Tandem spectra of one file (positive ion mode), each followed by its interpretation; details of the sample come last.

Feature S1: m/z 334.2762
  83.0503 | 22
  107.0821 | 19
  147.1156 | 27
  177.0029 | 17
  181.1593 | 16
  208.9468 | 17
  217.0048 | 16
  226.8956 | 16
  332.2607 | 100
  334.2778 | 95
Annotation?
Tentative formulas, best first: C21H36NO2+ (45% of fragment height). Elutes at 63 s.

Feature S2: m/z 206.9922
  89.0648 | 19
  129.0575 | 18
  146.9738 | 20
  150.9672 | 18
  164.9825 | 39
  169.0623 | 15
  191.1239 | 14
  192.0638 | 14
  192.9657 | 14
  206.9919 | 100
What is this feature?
Neutral losses: C2H2O to 164.9825. Elutes at 91 s.

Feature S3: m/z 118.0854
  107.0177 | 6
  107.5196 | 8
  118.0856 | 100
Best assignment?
Ion formula C5H12NO2+; adduct and structure open. This scan alone may not settle the call. Elutes at 115 s.

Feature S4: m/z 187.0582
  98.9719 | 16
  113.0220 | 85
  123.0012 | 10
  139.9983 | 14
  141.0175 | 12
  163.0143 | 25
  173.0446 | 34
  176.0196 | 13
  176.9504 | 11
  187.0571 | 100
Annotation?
Neutral losses: C2H6O to 141.0175. Elutes at 135 s.

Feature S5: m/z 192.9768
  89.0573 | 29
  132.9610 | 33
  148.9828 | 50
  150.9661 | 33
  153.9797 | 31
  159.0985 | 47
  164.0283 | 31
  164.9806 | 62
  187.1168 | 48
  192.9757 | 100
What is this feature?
Neutral losses: CO to 164.9806, C2H2O to 150.9661. Elutes at 135 s.

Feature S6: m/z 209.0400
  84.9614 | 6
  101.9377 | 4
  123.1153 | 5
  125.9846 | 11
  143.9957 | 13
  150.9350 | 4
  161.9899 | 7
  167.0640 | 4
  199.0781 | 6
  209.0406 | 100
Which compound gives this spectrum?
Ion formula probably C8H10NaO5+. This ion alone may not settle the call. Elutes at 136 s.

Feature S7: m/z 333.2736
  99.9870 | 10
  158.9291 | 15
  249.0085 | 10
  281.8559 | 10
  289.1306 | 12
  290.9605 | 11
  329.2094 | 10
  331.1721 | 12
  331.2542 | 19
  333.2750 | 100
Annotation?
Ion formula probably C20H38NaO2+. This ion alone may not settle the call. Elutes at 365 s.

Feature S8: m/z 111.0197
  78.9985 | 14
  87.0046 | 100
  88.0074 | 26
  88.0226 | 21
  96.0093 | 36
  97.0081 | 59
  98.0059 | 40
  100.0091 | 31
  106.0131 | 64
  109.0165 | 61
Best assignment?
Fragments with one fitting formula: 96.0093 C4H2NO2+. Elutes at 486 s.

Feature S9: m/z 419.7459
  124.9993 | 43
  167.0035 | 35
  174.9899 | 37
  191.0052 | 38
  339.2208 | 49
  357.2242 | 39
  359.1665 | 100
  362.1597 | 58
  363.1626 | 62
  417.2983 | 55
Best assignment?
No confident match or formula. Elutes at 576 s.

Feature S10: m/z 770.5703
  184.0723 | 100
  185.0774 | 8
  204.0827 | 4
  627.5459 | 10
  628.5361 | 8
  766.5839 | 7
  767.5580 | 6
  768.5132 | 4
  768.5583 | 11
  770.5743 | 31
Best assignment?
Ion formula probably C43H81NO8P+. Class: Glycerophospholipids. Estimated probability 0.81. Elutes at 643 s.
Peaks:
  184.0723 = C5H15NO4P+
  627.5459 = C38H76O4P+
  770.5743 = precursor

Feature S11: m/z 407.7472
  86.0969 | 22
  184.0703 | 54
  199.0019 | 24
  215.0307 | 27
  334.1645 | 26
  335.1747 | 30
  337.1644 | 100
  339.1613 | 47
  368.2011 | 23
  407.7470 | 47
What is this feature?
Fragments with one fitting formula: 86.0969 C5H12N+. Elutes at 667 s.

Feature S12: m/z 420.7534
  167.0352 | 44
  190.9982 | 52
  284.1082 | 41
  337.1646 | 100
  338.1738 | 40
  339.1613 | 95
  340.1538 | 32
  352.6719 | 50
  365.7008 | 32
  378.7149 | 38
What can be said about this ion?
No annotation. Elutes at 702 s.

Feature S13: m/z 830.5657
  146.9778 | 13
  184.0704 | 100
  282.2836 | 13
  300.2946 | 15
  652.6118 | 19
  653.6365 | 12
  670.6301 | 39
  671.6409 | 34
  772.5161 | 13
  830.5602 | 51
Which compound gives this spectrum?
Ion formula probably C48H81NO8P+. Elutes at 709 s.

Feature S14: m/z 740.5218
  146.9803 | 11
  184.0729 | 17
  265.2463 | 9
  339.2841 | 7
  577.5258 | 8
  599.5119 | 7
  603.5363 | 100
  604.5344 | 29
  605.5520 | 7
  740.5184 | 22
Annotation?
Likely formula C41H74NO8P ([M+H]+, ion C41H75NO8P+). Class: Glycerophospholipids. Estimated probability 0.82. Elutes at 716 s.
Peaks:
  184.0729 = C5H15NO4P+
  599.5119 = C36H72O4P+
  603.5363 = C39H71O4+
  605.5520 = C39H73O4+
  740.5184 = precursor

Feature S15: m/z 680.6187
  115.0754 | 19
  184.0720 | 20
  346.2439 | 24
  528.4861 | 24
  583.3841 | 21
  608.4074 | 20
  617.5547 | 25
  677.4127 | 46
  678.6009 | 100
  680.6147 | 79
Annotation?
Ion formula probably C42H82NO5+. Elutes at 726 s.

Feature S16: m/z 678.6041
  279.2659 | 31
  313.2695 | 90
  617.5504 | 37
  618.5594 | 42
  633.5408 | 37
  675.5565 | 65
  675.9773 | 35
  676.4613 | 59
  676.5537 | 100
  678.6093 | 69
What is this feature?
Neutral losses: C2H7N to 633.5408. Elutes at 760 s.

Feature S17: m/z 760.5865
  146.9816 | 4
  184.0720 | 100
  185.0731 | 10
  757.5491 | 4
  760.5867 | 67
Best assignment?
A weak lead: PC 34:1, C42H82NO8P, [M+H]+. This scan alone may not settle the call. Estimated probability 0.68. Elutes at 851 s.
Peaks:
  184.0720 = C5H15NO4P+
  760.5867 = precursor

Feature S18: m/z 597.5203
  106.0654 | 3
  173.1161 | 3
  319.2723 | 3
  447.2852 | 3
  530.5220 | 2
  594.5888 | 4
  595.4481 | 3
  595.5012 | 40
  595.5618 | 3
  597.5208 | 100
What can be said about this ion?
Tentative formulas, best first: C35H69N2O5+ (48% of fragment height). Fragments with one fitting formula: 106.0654 C7H8N+. Elutes at 869 s.

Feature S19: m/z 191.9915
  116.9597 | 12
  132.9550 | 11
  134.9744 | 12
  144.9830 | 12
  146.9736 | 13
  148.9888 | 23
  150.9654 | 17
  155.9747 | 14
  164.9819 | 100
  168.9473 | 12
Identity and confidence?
Neutral losses: HCN to 164.9819, C2H5NO2 to 116.9597. Elutes at 898 s.

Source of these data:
Instrument: maXis
Run type: blank
Study: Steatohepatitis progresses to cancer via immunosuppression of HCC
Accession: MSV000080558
